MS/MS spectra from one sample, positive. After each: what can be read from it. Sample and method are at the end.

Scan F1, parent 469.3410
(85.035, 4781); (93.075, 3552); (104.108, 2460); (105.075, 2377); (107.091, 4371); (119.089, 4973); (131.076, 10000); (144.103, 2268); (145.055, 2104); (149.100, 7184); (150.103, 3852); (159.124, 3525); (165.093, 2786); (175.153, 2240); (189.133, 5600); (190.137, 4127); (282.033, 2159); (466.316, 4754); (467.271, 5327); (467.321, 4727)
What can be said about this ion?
Fragments with one fitting formula: 159.124 C6H15N4O+, 104.108 C5H14NO+. Eluted at 6.6 min.

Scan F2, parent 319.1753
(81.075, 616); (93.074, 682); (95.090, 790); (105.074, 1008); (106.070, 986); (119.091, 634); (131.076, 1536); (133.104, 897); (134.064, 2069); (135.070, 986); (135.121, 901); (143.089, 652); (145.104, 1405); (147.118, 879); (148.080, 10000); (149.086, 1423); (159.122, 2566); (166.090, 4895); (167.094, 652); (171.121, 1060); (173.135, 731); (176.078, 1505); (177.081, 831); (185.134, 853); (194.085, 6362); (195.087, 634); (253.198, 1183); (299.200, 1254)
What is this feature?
Fragments with one fitting formula: 147.118 C11H15+. Eluted at 4.1 min.

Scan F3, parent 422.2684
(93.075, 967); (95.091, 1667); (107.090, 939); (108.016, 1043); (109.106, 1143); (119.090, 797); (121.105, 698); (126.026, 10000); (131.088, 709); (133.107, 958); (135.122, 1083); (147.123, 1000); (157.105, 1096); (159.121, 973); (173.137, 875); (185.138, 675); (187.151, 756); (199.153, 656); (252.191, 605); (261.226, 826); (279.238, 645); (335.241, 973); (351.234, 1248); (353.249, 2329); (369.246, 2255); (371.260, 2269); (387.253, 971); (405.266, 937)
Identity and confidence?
Ion formula probably C22H41KNO4+. This ion alone may not settle the call. Some main peaks are unassigned, so the spectrum may be mixed. Eluted at 4.8 min.

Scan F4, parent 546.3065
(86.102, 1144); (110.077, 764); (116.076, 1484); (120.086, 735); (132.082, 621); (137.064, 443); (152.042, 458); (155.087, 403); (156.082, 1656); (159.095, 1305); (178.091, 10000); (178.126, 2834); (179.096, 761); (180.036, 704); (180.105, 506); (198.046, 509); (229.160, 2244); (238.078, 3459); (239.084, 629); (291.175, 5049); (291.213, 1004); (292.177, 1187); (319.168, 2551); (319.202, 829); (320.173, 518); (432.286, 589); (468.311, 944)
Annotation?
Fragments with one fitting formula: 156.082 C11H10N+, 132.082 C9H10N+. Eluted at 4.2 min.

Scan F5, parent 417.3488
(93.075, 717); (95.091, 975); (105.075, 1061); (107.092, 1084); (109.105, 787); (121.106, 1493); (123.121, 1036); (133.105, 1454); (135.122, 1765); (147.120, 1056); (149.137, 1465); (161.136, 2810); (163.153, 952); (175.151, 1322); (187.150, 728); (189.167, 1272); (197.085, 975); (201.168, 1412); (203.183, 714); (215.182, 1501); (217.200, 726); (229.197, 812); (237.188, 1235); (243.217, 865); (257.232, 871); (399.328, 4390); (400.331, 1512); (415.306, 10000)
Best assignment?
Ion formula probably C26H45N2O2+. Some main peaks are unassigned, so the spectrum may be mixed. Eluted at 7.1 min.

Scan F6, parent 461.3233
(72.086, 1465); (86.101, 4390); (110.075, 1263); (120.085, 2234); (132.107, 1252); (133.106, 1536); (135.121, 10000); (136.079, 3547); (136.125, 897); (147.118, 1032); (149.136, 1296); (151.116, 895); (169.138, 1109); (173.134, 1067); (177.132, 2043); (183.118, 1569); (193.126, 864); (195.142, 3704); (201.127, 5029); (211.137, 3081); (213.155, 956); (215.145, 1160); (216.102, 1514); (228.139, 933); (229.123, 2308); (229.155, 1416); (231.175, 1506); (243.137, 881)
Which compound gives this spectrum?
Fragments with one fitting formula: 173.134 C13H17+, 147.118 C11H15+. Eluted at 3.4 min.

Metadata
Organism or sample type: Mus musculus
Instrument: impact
Sample: method: LC-MS C18 positive ESI, maXis Impact; infection phase: post; treatment: Trypanosoma cruzi infection (CL+Luc); material: feces; latitude and longitude as deposited: 32.84 N, 117.26 W; time: day 24 post-infection; health: Chagas disease (infected); extract: 50% methanol
